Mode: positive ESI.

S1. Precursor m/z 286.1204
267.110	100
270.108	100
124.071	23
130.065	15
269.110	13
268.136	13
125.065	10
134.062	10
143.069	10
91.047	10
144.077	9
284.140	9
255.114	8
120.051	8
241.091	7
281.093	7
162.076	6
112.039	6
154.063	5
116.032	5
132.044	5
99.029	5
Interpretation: Small ions: 116.032 C4H6NO3+, 112.039 C5H6NO2+. RT 8.5 min.

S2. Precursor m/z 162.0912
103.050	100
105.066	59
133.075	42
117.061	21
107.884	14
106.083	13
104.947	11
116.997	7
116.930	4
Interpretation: Tentative composition C10H12NO+. A better scan would help confirm this. Some main peaks are unassigned, so the spectrum may be mixed. RT 8.7 min.

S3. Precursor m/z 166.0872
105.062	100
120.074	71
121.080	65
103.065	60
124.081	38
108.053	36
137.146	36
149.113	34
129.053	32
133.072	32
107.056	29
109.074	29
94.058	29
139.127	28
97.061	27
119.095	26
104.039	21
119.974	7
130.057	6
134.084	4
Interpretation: Tentative composition C9H12NO2+. A better scan would help confirm this. Some main peaks are unassigned, so the spectrum may be mixed. RT 8.7 min.

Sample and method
Organism: Bacteria (unidentified marine isolate)
Mass spectrometer: micrOTOF-Q II
Sample: medium: A1 liquid medium; material: bacterial culture extract; method: C18 reverse phase, ESI positive, micrOTOF-Q II; extract: ethyl acetate; insecticidal activity class: C
Title: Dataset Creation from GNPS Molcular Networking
